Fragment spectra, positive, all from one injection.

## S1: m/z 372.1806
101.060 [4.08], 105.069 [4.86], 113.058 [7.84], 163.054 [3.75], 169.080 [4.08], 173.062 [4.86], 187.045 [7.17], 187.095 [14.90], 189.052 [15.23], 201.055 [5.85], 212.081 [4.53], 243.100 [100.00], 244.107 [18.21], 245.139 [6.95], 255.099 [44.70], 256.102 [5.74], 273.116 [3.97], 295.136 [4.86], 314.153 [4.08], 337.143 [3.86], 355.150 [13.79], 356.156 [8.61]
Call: C21H26NO5+; most likely C21H22O5 as [M+NH4]+. No structure assigned. Confidence 0.88. Retention time: 318 s.
Assigned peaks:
- 101.060 C5H9O2+
- 105.069 C8H9+
- 187.095 C9H15O4+ (loss of C12H11NO)
- 201.055 C12H9O3+ (loss of C9H17NO2)
- 243.100 C15H15O3+ (loss of C6H11NO2)
- 245.139 C12H21O5+ (loss of C9H5N)
- 255.099 C16H15O3+ (loss of C5H11NO2)
- 355.150 C21H23O5+ (loss of NH3)

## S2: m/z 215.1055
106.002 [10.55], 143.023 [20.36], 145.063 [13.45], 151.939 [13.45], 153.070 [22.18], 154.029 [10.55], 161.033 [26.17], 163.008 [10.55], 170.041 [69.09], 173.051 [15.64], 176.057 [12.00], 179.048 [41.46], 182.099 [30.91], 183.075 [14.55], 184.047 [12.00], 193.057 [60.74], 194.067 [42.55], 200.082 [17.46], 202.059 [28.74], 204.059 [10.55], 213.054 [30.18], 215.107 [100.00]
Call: Ion formula probably C14H15O2+. This scan alone may not settle the call. Much of the strong signal is not assigned to this ion. Retention time: 322 s.

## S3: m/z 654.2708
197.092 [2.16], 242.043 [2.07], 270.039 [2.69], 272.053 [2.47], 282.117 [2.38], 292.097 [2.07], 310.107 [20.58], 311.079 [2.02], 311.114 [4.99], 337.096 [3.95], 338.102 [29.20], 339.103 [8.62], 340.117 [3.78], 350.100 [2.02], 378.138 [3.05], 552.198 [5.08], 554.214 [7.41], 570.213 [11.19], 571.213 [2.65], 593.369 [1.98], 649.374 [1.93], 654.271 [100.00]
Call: Candidate ion formulas, none certain: C26H44N3O16+, score 0.15. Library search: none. Retention time: 546 s.

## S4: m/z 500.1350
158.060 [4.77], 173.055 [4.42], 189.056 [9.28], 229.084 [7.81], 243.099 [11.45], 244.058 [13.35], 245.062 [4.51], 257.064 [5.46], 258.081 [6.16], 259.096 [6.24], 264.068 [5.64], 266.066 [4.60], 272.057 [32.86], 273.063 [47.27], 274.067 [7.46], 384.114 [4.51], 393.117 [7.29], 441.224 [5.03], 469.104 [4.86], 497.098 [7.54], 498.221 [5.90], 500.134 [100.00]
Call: C28H22NO8+; most likely C28H21NO8 as [M+H]+. No structure assigned. Class: Quinolines and derivatives. This scan alone may not settle the call. Confidence 0.91. Retention time: 372 s.
Assigned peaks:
- 158.060 C10H8NO+
- 229.084 C14H13O3+
- 243.099 C15H15O3+
- 244.058 C13H10NO4+
- 257.064 C11H13O7+
- 259.096 C15H15O4+
- 266.066 C12H12NO6+
- 500.134 precursor
Chance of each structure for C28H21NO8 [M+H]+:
- 6% COc1cc(O)c2c(=O)c3ccc(O)c(OC4=CC(C)(C)Oc5ccc6ccc(=O)oc6c54)c3[nH]c2c1 (in silico)
- 4% Cn1c2cc(O)cc(O)c2c(=O)c2ccc3c(c21)OCC(C)(C=Cc1c(O)ccc2ccc(=O)oc12)O3 (in silico)
- 90% something else

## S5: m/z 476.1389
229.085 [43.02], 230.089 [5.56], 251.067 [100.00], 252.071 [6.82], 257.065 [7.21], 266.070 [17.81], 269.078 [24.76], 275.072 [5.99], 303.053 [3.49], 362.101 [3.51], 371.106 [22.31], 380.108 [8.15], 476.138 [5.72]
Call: No formula scored well. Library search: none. Retention time: 331 s.

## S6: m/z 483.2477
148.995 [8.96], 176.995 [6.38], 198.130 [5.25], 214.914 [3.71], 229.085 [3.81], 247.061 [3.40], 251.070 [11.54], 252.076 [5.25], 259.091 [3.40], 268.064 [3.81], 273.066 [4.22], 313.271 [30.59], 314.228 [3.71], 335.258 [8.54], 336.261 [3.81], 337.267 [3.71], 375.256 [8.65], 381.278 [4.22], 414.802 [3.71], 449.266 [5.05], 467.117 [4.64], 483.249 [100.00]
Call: Ion formula C23H41NaO7P+; adduct and structure open. This ion alone may not settle the call. Retention time: 453 s.

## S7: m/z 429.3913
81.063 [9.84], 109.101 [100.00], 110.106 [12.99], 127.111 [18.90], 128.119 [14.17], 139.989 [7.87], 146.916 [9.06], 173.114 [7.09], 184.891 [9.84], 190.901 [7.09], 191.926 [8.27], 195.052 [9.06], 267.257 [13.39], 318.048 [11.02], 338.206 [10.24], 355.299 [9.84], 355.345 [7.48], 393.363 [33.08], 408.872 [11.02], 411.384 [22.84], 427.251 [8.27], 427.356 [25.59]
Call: Ion formula probably C26H53O4+. This scan alone may not settle the call. Confidence 0.81. Retention time: 686 s.
Assigned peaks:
- 109.101 C8H13+
- 127.111 C8H15O+
- 411.384 C26H51O3+ (loss of H2O)

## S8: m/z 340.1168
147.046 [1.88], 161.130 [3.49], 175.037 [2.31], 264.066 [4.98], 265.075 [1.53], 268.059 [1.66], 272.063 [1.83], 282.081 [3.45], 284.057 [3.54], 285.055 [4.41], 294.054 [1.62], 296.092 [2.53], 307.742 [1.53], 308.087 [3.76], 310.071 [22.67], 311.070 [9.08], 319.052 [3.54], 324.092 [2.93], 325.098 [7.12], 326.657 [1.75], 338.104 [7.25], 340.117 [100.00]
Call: Ion formula probably C19H18NO5+. This scan alone may not settle the call. Retention time: 353 s.

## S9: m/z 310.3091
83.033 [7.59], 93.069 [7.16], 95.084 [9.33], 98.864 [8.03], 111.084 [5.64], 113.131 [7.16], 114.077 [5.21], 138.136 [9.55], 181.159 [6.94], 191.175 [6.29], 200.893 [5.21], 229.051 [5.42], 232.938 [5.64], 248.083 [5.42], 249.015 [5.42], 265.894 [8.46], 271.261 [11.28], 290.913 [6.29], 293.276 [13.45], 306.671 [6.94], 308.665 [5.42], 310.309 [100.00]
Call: Ion formula C20H40NO+; adduct and structure open. This scan alone may not settle the call. Retention time: 626 s.

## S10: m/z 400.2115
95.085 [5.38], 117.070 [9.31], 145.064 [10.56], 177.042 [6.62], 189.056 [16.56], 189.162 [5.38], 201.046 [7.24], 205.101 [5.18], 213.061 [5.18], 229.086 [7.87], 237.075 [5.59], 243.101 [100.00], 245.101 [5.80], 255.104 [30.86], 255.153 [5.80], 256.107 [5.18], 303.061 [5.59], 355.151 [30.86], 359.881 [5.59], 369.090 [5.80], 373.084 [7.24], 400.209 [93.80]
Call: Mass differences fit C2H7N to 355.151. By mass alone: 117.070 C9H9+, 95.085 C7H11+. No formula scored well. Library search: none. Retention time: 317 s.

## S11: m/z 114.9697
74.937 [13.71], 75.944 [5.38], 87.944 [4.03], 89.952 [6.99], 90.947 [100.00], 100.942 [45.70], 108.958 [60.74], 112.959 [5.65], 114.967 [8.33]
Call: Reads as inorganic or metal-containing ion. Confidence 0.80. Retention time: 901 s.

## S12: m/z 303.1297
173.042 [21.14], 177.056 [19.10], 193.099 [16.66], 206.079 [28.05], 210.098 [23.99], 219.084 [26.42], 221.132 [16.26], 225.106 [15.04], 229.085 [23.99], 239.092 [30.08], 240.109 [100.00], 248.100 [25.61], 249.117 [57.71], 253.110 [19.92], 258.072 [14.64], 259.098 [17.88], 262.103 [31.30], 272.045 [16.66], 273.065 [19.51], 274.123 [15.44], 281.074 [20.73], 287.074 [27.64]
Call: Mass differences fit C2H7N to 258.072. No formula scored well. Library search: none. Retention time: 338 s.

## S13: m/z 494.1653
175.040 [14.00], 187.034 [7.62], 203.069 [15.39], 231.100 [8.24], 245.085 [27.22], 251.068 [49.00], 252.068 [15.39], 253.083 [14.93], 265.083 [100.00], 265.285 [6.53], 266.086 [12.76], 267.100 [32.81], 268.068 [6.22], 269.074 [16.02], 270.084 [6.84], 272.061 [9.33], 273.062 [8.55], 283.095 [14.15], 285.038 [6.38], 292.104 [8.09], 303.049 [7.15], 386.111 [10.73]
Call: Ion formula probably C23H28NO11+. Confidence 0.77. Retention time: 386 s.
Assigned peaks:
- 203.069 C12H11O3+
- 231.100 C14H15O3+
- 245.085 C7H17O9+
- 251.068 C16H11O3+
- 252.068 C8H14NO8+
- 253.083 C16H13O3+
- 265.083 C17H13O3+
- 267.100 C17H15O3+
- 272.061 C7H14NO10+
- 283.095 C17H15O4+
- 285.038 C15H9O6+
- 292.104 C11H18NO8+
- 303.049 C15H11O7+ (loss of C8H17NO4)

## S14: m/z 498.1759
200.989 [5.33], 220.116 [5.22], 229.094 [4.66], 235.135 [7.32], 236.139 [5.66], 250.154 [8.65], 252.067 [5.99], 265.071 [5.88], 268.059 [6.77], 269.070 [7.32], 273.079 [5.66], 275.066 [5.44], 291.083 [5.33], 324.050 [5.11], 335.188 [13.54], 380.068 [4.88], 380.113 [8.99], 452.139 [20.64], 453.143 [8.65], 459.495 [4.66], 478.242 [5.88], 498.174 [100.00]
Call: No formula scored well. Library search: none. Retention time: 455 s.

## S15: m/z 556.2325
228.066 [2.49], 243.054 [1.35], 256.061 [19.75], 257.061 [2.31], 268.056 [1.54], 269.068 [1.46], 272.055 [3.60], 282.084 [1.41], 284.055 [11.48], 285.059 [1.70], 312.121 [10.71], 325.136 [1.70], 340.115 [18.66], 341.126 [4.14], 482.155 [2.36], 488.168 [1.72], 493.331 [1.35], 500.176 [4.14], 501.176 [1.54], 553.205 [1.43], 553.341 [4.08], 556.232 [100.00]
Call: Candidate ion formulas, none certain: C26H39NO10P+, score 0.18. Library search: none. Retention time: 457 s.

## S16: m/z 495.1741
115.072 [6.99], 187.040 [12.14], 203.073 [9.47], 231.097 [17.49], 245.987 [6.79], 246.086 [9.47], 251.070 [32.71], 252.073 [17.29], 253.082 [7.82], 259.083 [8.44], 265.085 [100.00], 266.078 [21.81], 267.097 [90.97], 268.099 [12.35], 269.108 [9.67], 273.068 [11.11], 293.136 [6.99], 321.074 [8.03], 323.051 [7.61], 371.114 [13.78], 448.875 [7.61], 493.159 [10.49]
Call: Candidate ion formulas, none certain: C26H27N2O8+, score 0.09. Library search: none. Retention time: 384 s.

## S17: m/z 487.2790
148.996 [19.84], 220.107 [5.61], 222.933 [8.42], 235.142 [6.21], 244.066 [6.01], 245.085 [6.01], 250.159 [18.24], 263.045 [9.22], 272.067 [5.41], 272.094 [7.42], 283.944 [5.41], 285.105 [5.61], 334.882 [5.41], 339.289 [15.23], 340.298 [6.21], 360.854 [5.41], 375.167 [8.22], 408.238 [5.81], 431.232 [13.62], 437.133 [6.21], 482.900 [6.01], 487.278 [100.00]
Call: Ion formula C23H45NaO7P+; adduct and structure open. This ion alone may not settle the call. Retention time: 536 s.

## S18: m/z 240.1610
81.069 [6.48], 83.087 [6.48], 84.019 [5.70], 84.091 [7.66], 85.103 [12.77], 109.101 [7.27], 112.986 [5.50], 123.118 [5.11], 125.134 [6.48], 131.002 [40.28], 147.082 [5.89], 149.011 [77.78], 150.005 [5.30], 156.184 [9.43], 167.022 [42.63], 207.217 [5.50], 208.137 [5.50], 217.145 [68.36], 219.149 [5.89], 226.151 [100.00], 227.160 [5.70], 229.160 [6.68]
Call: By mass alone: 123.118 C9H15+. No formula scored well. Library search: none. Retention time: 625 s.

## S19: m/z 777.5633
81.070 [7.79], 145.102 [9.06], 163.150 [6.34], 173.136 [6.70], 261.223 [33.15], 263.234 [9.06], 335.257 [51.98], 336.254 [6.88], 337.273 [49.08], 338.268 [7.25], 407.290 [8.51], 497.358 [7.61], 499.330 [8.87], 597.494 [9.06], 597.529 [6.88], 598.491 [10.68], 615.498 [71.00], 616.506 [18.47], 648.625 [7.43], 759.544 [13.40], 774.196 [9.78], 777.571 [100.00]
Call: Mass differences fit C6H12O6 to 597.494. By mass alone: 145.102 C11H13+, 81.070 C6H9+. No formula scored well. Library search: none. Retention time: 751 s.

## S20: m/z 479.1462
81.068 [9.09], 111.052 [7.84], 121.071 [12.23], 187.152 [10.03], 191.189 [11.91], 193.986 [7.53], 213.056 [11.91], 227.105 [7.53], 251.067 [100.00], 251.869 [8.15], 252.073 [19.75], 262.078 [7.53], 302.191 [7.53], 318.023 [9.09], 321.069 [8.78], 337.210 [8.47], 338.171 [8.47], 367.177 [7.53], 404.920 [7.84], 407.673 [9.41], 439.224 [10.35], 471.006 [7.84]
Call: C28H24NaO6+; most likely C14H12O3 as [2M+Na]+. No structure assigned. This ion alone may not settle the call. Confidence 0.80. Retention time: 517 s.
Assigned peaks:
- 251.067 C14H12NaO3+

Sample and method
Source: Citrus sinensis
Mass spectrometer: maXis 4G
Preparation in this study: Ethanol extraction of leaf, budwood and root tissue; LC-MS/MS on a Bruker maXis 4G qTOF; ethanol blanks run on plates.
Material: Roots
Genotype: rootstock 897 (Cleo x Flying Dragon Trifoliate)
Health: Non-Survivor
Strain: Ruby Red scion
Extract: ethanol
Disease rating: 3
Setting: orchard grove
Study: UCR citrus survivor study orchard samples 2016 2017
